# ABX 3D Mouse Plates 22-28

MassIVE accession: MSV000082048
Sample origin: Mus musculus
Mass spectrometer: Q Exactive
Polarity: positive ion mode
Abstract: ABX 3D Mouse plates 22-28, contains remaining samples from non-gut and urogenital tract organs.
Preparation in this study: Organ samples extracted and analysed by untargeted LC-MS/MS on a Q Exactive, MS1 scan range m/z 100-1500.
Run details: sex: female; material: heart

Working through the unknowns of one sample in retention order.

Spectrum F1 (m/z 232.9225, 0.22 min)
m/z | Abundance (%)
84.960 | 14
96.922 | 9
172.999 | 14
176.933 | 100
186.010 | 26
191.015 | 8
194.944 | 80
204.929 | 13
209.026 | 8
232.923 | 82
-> Reads as inorganic or metal-containing ion. This scan alone may not settle the call.

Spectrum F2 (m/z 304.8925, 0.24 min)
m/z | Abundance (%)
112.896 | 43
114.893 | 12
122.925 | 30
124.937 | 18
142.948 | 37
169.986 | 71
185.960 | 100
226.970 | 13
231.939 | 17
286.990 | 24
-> Reads as inorganic or metal-containing ion.

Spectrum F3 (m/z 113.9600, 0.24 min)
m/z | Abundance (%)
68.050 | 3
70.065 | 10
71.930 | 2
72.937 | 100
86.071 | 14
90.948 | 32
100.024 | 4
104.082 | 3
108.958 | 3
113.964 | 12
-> Reads as inorganic or metal-containing ion.

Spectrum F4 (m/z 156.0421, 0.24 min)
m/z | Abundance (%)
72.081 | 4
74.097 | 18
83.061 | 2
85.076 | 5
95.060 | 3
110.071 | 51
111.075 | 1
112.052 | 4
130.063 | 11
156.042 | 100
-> Reads as inorganic or metal-containing ion. This scan alone may not settle the call.

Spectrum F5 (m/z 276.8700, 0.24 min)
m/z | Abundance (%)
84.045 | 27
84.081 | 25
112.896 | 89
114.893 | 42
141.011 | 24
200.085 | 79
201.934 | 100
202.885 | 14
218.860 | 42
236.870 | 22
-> Reads as inorganic or metal-containing ion.

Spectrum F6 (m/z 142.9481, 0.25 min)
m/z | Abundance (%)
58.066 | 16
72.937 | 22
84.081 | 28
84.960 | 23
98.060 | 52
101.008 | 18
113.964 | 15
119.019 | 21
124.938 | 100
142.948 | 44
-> Losses from the precursor: H2O to 124.938.

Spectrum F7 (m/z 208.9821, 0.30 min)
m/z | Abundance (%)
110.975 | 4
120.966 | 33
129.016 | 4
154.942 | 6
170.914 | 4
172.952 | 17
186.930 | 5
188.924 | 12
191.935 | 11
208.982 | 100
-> Tentatively 2-phosphoglyceric acid, O=C(O)C(CO)OP(=O)(O)O or a related isomer (C3H7O7P, [M+Na]+).

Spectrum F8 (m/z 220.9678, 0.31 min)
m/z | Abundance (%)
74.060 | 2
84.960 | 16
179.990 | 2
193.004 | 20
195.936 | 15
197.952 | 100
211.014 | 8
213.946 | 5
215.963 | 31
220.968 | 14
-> Reads as inorganic or metal-containing ion.

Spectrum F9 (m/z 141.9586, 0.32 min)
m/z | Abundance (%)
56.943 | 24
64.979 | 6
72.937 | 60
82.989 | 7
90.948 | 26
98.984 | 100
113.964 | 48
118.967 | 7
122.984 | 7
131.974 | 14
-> Reads as inorganic or metal-containing ion.

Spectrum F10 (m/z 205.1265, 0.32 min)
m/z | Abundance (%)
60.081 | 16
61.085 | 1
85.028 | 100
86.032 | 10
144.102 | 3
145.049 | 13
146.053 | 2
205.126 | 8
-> Composition C9H18NO4+; not identified further. Class: Carboxylic acids and derivatives. The selected precursor is its M+1 isotope peak.

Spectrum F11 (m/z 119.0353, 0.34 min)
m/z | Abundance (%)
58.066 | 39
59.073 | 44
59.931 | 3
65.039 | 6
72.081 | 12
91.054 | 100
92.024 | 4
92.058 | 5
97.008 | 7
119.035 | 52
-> Composition C5H3N4+; not identified further. This ion alone may not settle the call.

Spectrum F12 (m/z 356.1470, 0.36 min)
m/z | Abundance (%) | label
60.081 | 6 | C3H10N+
86.097 | 17 | C5H12N+
104.107 | 100 | C5H14NO+
125.000 | 3 | 
137.046 | 5 | 
173.081 | 5 | C8H13O4+
177.033 | 5 | 
184.074 | 87 | C5H15NO4P+
338.137 | 4 | C13H25NO7P+
356.148 | 17 | C13H27NO8P+ (precursor)
-> Tentatively the lipid LPC 5:1;O (C13H26NO8P, [M+H]+).

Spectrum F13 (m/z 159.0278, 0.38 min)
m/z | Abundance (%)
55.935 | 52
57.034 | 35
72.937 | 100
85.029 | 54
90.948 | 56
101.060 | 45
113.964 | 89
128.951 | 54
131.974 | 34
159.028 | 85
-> Reads as inorganic or metal-containing ion.

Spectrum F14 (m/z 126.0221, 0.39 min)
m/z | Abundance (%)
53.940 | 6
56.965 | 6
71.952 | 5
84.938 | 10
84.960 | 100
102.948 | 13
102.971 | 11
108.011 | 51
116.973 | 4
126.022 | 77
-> Taurine, NCCS(=O)(=O)O; C2H7NO3S, [M+H]+. No standard was run. Much of the strong signal is not assigned to this ion.

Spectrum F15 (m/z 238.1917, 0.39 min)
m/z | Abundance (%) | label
50.974 | 3 | 
72.081 | 58 | C4H10N+
84.081 | 5 | C5H10N+
84.960 | 17 | 
105.096 | 3 | 
167.118 | 87 | C9H15N2O+
193.003 | 4 | 
215.912 | 6 | 
233.924 | 5 | 
238.192 | 100 | C13H24N3O+ (precursor)
-> Tentative composition C13H24N3O+.

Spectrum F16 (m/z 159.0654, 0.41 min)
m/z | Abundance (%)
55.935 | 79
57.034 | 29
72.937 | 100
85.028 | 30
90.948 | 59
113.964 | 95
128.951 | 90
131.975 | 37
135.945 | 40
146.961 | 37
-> Tentative composition C7H11O4+. This scan alone may not settle the call. Much of the strong signal is not assigned to this ion.

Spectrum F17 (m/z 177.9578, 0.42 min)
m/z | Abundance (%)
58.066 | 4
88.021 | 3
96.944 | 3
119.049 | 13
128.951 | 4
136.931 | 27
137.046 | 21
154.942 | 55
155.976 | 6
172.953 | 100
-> Reads as inorganic or metal-containing ion.

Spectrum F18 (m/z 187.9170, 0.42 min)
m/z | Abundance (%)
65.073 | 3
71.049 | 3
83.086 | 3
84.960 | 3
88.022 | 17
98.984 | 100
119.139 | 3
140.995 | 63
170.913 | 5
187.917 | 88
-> Reads as inorganic or metal-containing ion. This scan alone may not settle the call.

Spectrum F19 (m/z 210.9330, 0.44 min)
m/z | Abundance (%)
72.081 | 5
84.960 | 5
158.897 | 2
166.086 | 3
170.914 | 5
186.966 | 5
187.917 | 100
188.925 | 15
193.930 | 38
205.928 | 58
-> Reads as inorganic or metal-containing ion.

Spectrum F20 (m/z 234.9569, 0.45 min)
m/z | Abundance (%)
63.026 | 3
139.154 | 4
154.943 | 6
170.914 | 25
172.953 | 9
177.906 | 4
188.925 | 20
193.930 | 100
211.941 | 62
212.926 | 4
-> Reads as inorganic or metal-containing ion.

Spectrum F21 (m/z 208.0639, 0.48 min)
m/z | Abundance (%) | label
84.960 | 5 | 
91.023 | 5 | 
149.060 | 26 | 
152.038 | 6 | C4H10NO3S+
166.054 | 100 | C5H12NO3S+
184.970 | 20 | 
185.928 | 10 | 
203.939 | 38 | 
208.064 | 38 | C7H14NO4S+ (precursor)
-> Tentative composition C7H14NO4S+. This ion alone may not settle the call.

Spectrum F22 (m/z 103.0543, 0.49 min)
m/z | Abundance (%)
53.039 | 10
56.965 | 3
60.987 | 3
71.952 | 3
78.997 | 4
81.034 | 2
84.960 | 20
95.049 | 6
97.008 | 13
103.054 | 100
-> Composition C8H7+; not identified further. This scan alone may not settle the call.

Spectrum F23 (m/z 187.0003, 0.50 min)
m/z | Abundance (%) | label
55.935 | 5 | 
56.965 | 3 | 
83.086 | 5 | 
88.022 | 50 | 
98.984 | 100 | H4O4P+
140.995 | 68 | C2H6O5P+
143.960 | 4 | 
171.147 | 5 | 
171.160 | 4 | 
-> Tentatively 3-phosphoglyceric acid, O=C(O)C(O)COP(=O)(O)O or a related isomer (C3H7O7P, [M+H]+). This scan alone may not settle the call.
Possible structures for C3H7O7P [M+H]+ (probability): 3-phosphoglyceric acid, O=C(O)C(O)COP(=O)(O)O (27%) | 2-phosphoglyceric acid, O=C(O)C(CO)OP(=O)(O)O (14%) | none of these (59%)

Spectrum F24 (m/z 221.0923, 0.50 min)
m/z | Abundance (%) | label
84.960 | 10 | 
90.055 | 13 | C3H8NO2+
130.065 | 21 | C9H8N+
132.044 | 7 | C8H6NO+
157.076 | 8 | C10H9N2+
158.060 | 36 | C10H8NO+
175.087 | 100 | C10H11N2O+
195.936 | 3 | 
197.952 | 11 | 
221.093 | 20 | C11H13N2O3+ (precursor)
-> [M+H]+ of C11H12N2O3; best candidate, uncertain: Oxindolylalanine, NC(CC1C(=O)Nc2ccccc21)C(=O)O.
Possible structures for C11H12N2O3 [M+H]+ (probability): Oxindolylalanine, NC(CC1C(=O)Nc2ccccc21)C(=O)O (63%) | O=C(O)C1CC2c3ccccc3NOC2N1 (4%) | 2-(3-amino-2-oxo-3,4-dihydro-1H-quinolin-4-yl)acetic acid, NC1C(=O)Nc2ccccc2C1CC(=O)O (4%) | O=C(O)C1CC2(O)c3ccccc3NC2N1 (3%) | none of these (26%)

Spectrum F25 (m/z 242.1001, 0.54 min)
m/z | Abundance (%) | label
112.037 | 13 | C3H7NNaO2+
129.903 | 3 | 
153.052 | 6 | C6H10NaO3+
181.048 | 5 | 
196.952 | 5 | 
201.898 | 4 | 
224.090 | 7 | C9H15NNaO4+
242.100 | 100 | C9H17NNaO5+ (precursor)
-> [M+Na]+ of C9H17NO5, probably pantothenic acid, CC(C)(CO)C(O)C(=O)NCCC(=O)O.
Possible structures for C9H17NO5 [M+Na]+ (probability): pantothenic acid, CC(C)(CO)C(O)C(=O)NCCC(=O)O (80%) | none of these (20%)

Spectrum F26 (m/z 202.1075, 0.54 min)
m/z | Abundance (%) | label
72.045 | 11 | C3H6NO+
98.024 | 26 | C4H4NO2+
100.039 | 8 | C4H6NO2+
112.112 | 40 | C7H14N+
116.034 | 29 | C4H6NO3+
124.076 | 32 | C7H10NO+
129.139 | 54 | 
142.087 | 21 | C7H12NO2+
184.097 | 27 | C9H14NO3+
202.108 | 100 | C9H16NO4+ (precursor)
-> [M+H-H2O]+ of C9H17NO5, probably pantothenic acid, CC(C)(CO)C(O)C(=O)NCCC(=O)O. Class: Organooxygen compounds.
Possible structures for C9H17NO5 [M+H-H2O]+ (probability): pantothenic acid, CC(C)(CO)C(O)C(=O)NCCC(=O)O (84%) | none of these (16%)

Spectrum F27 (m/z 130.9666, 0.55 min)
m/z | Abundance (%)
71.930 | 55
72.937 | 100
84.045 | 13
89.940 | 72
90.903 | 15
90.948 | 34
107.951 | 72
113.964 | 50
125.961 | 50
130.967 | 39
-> Reads as iron adduct ion (FeC2H5NO2+).

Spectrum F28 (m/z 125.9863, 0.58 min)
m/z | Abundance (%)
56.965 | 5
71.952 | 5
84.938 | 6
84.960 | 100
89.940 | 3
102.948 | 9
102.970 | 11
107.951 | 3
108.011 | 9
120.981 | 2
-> Reads as inorganic or metal-containing ion.

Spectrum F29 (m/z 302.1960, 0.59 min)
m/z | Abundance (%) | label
62.060 | 3 | 
81.070 | 6 | C6H9+
102.091 | 100 | C5H12NO+
123.117 | 24 | C9H15+
138.942 | 3 | 
302.196 | 56 | C15H28NO5+ (precursor)
-> Ion C15H28NO5+, likely [M+H]+ of C15H27NO5; structure open.
Possible structures for C15H27NO5 [M+H]+ (probability): CC1(C)CC(OC(=O)CCC(=O)O)CC(C)(C)N1CCO (51%) | none of these (49%)

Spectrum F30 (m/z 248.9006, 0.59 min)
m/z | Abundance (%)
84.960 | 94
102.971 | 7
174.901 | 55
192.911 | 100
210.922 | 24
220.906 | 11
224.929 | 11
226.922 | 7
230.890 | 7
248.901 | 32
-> Reads as inorganic or metal-containing ion.

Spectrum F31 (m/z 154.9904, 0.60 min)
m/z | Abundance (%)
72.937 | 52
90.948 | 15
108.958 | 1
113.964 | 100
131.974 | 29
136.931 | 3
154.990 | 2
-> Reads as inorganic or metal-containing ion.

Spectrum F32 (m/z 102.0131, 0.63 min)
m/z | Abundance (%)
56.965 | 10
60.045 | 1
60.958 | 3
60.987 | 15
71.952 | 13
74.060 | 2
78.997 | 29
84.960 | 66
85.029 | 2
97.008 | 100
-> Reads as inorganic or metal-containing ion.

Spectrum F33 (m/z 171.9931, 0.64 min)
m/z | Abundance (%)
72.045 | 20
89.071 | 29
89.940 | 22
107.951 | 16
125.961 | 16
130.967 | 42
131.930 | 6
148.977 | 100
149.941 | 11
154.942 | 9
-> Reads as inorganic or metal-containing ion.

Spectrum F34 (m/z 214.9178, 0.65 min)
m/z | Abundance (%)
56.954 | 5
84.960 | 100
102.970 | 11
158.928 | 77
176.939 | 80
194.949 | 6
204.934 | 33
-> Reads as inorganic or metal-containing ion.
